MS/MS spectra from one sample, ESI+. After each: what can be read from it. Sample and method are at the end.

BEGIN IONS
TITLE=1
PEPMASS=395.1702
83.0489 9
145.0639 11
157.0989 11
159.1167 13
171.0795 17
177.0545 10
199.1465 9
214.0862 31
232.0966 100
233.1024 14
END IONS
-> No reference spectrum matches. No confident formula. Fragments with one fitting formula: 159.1167 C12H15+, 83.0489 C5H7O+. Eluted at 189 s.

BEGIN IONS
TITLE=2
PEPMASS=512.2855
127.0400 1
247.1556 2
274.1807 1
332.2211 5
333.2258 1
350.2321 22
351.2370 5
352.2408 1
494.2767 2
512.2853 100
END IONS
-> Ion C26H42NO9+, likely [M+H]+ of C26H41NO9; structure open. Confidence 0.80. Eluted at 145 s.
Annotated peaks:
274.1807: C17H24NO2+
332.2211: C20H30NO3+
350.2321: C20H32NO4+
512.2853: C26H42NO9+ precursor

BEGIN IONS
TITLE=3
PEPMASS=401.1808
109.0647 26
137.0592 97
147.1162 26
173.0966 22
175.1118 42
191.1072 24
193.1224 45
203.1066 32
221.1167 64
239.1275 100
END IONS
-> Ion C19H29O9+, likely [M+H]+ of C19H28O9; structure open. Confidence 0.77. Eluted at 130 s.
Annotated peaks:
109.0647: C7H9O+
137.0592: C8H9O2+
147.1162: C11H15+
173.0966: C12H13O+
175.1118: C12H15O+
191.1072: C12H15O2+
193.1224: C12H17O2+
203.1066: C13H15O2+
221.1167: C13H17O3+
239.1275: C13H19O4+

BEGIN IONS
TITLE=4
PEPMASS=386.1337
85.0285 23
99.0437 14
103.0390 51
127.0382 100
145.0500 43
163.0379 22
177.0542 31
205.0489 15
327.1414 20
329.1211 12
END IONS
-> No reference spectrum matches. No confident formula. Fragments with one fitting formula: 103.0390 C4H7O3+, 99.0437 C5H7O2+, 85.0285 C4H5O2+. Eluted at 166 s.

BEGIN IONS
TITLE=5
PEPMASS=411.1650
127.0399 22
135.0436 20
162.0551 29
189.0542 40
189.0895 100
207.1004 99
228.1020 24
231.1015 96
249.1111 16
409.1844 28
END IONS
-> Composition C20H27O9+; not identified further. This scan alone may not settle the call. Confidence 0.91. Eluted at 200 s.
Annotated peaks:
135.0436: C8H7O2+
189.0542: C11H9O3+
207.1004: C12H15O3+
231.1015: C14H15O3+
249.1111: C14H17O4+

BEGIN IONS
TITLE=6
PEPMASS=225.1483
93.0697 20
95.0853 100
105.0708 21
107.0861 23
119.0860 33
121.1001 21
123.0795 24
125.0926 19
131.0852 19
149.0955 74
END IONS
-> Ion C13H21O3+, likely [M+H]+ of C13H20O3; structure open. Confidence 0.88. Eluted at 191 s.
Annotated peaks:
93.0697: C7H9+
95.0853: C7H11+
107.0861: C8H11+
119.0860: C9H11+
121.1001: C9H13+
123.0795: C8H11O+
131.0852: C10H11+
149.0955: C10H13O+

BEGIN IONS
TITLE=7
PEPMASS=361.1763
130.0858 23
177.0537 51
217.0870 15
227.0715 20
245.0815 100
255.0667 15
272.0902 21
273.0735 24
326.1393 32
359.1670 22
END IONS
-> Ion formula probably C19H25N2O5+. Confidence 0.76. Eluted at 175 s.
Annotated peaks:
130.0858: C6H12NO2+
177.0537: C10H9O3+
245.0815: C14H13O4+
272.0902: C15H14NO4+
326.1393: C19H20NO4+

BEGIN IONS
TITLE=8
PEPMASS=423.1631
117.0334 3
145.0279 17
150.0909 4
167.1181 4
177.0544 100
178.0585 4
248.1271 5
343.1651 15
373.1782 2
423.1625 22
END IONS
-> Ion C19H28NaO9+, likely [M+Na]+ of C19H28O9; structure open. This ion alone may not settle the call. Confidence 0.73. Eluted at 131 s.
Annotated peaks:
145.0279: C9H5O2+
177.0544: C10H9O3+
423.1625: C19H28NaO9+ precursor

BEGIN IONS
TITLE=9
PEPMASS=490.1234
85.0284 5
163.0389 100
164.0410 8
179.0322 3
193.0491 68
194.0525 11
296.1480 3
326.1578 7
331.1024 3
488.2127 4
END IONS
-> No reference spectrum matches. No confident formula. Eluted at 172 s.

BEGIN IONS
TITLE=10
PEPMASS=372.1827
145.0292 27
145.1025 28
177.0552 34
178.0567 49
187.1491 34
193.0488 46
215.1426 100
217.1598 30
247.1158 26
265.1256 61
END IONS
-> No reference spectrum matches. No confident formula. Eluted at 144 s.

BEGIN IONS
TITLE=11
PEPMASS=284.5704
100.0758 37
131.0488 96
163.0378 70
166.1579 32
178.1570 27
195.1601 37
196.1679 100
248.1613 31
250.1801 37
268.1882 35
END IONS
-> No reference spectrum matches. No confident formula. Eluted at 172 s.

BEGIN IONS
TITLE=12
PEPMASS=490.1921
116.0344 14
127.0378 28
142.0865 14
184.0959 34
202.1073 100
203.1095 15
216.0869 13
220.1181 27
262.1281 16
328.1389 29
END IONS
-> Ion C21H32NO12+, likely [M+H]+ of C21H31NO12; structure open. Confidence 0.77. Eluted at 133 s.
Possible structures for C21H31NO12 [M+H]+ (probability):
Cc1occc(=O)c1OC1OC(COC(=O)CCNC(=O)C(O)C(C)(C)CO)C(O)C(O)C1O (in silico), p=0.10
something else, p=0.90
Annotated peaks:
116.0344: C4H6NO3+
127.0378: C6H7O3+
142.0865: C7H12NO2+
184.0959: C9H14NO3+
202.1073: C9H16NO4+
216.0869: C9H14NO5+
220.1181: C9H18NO5+
262.1281: C11H20NO6+
328.1389: C15H22NO7+

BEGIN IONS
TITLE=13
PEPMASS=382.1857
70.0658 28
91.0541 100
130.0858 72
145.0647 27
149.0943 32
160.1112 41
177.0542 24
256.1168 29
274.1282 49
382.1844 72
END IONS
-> Ion formula probably C19H28NO7+. This scan alone may not settle the call. Confidence 0.70. Eluted at 184 s.
Annotated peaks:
91.0541: C7H7+
145.0647: C10H9O+
160.1112: C11H14N+
177.0542: C10H9O3+
256.1168: C12H18NO5+
274.1282: C12H20NO6+
382.1844: C19H28NO7+ precursor

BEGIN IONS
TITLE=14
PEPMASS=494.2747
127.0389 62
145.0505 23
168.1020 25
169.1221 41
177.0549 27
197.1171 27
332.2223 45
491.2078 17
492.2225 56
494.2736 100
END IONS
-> Ion formula probably C26H40NO8+. Confidence 0.73. Eluted at 196 s.
Annotated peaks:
127.0389: C6H7O3+
168.1020: C9H14NO2+
169.1221: C10H17O2+
177.0549: C10H9O3+
197.1171: C11H17O3+
332.2223: C20H30NO3+
494.2736: C26H40NO8+ precursor

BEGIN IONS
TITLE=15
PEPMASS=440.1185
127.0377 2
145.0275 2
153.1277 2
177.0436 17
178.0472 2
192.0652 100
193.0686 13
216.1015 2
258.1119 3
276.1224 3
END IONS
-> Ion C19H22NO11+, likely [M+H]+ of C19H21NO11; structure open. Likely class: Organooxygen compounds. Confidence 0.83. Eluted at 200 s.
Annotated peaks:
192.0652: C10H10NO3+

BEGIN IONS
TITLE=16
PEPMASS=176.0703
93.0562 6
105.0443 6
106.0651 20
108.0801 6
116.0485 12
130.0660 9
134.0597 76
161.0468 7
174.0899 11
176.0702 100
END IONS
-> Ion formula probably C10H10NO2+. The call may need more than this one scan. Confidence 0.84. Eluted at 185 s.
Possible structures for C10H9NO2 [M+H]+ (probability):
1-hydroxy-2-methylquinolin-4-one, Cc1cc(=O)c2ccccc2n1O, p=0.33
something else, p=0.67
Annotated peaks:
106.0651: C7H8N+
116.0485: C8H6N+
134.0597: C8H8NO+
176.0702: C10H10NO2+ precursor

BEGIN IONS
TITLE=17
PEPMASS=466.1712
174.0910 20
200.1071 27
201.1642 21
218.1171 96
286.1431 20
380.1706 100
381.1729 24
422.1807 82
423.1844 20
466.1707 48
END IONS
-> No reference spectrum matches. No confident formula. Losses from the precursor: CO2 to 422.1807, C3H2O3 to 380.1706. Eluted at 194 s.

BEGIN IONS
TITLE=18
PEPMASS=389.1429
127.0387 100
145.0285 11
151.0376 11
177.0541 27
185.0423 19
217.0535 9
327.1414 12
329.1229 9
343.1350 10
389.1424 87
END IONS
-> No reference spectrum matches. No confident formula. Fragments with one fitting formula: 127.0387 C6H7O3+. Eluted at 126 s.

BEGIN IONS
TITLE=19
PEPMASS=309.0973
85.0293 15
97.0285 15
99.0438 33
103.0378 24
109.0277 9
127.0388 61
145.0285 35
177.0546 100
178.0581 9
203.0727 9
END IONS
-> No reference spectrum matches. No confident formula. Losses from the precursor: C5H8O4 to 177.0546. Fragments with one fitting formula: 127.0388 C6H7O3+, 99.0438 C5H7O2+, 97.0285 C5H5O2+. Eluted at 125 s.

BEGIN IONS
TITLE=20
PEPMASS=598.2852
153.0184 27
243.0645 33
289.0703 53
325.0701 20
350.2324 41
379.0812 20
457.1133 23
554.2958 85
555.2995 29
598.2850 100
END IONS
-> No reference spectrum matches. No confident formula. Losses from the precursor: CO2 to 554.2958. Eluted at 199 s.

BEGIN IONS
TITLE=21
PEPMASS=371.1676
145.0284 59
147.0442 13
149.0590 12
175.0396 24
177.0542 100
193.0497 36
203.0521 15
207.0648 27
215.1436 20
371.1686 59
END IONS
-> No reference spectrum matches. No confident formula. Eluted at 142 s.

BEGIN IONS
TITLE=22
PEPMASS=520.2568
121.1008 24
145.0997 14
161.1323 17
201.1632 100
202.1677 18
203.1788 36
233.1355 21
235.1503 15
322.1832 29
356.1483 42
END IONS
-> Ion formula probably C24H42NO9S+. Confidence 0.70. Eluted at 193 s.
Annotated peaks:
121.1008: C9H13+
161.1323: C12H17+
201.1632: C15H21+
203.1788: C15H23+
233.1355: C15H21S+
235.1503: C15H23S+
322.1832: C18H28NO2S+

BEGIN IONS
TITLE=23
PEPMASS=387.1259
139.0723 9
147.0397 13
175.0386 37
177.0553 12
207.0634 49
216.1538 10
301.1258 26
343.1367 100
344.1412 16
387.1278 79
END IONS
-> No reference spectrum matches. No confident formula. Losses from the precursor: CO2 to 343.1367, C3H2O3 to 301.1258, C6H12O6 to 207.0634. Eluted at 141 s.

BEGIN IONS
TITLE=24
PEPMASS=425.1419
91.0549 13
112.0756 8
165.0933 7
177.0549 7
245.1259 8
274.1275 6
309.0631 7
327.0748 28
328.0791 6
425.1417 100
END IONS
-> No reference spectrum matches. No confident formula. Fragments with one fitting formula: 112.0756 C6H10NO+. Eluted at 179 s.

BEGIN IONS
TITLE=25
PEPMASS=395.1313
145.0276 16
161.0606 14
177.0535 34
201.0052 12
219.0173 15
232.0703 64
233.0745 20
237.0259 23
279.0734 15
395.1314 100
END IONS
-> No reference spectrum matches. No confident formula. Eluted at 161 s.

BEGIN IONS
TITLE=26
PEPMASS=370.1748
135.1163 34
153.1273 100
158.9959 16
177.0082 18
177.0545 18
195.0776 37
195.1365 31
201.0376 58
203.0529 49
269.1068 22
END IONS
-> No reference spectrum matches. No confident formula. Fragments with one fitting formula: 153.1273 C10H17O+, 135.1163 C10H15+. Eluted at 136 s.

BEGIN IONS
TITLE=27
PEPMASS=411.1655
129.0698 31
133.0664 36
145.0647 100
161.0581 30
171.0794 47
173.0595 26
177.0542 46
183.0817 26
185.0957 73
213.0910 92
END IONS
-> Ion C20H27O9+, likely [M+H]+ of C20H26O9; structure open. Confidence 0.78. Eluted at 137 s.
Annotated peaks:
129.0698: C10H9+
145.0647: C10H9O+
171.0794: C12H11O+
173.0595: C11H9O2+
177.0542: C10H9O3+
185.0957: C13H13O+
213.0910: C14H13O2+

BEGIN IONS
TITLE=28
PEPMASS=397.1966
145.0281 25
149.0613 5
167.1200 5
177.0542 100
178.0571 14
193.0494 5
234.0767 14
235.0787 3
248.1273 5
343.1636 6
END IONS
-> Ion C19H29N2O7+, likely [M+H]+ of C19H28N2O7; structure open. Confidence 0.79. Eluted at 140 s.
Annotated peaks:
145.0281: C9H5O2+
177.0542: C10H9O3+
193.0494: C10H9O4+
234.0767: C12H12NO4+
248.1273: C14H18NO3+
343.1636: C19H23N2O4+

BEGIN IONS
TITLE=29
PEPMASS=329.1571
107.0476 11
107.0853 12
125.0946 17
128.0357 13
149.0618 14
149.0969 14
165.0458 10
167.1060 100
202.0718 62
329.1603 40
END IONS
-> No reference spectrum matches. No confident formula. Fragments with one fitting formula: 107.0853 C8H11+. Eluted at 171 s.

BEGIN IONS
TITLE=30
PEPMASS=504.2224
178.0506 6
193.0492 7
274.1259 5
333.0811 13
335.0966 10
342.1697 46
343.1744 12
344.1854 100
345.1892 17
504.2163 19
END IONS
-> Ion formula probably C26H34NO9+. Confidence 0.58. Eluted at 174 s.
Annotated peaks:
178.0506: C9H8NO3+
193.0492: C10H9O4+
342.1697: C20H24NO4+
344.1854: C20H26NO4+
504.2163: C26H34NO9+ precursor

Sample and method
Source given for the study: food metagenome
Mass spectrometer: maXis
Study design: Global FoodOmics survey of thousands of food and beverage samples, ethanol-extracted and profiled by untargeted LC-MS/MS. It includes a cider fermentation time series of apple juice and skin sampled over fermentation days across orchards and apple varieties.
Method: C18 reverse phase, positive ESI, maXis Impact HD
Material: food
Extract: ethanol-water
Study: GFOP - Food - Plate1-26;28
Tags: Food, Global FoodOmics, GFOP, Beverage
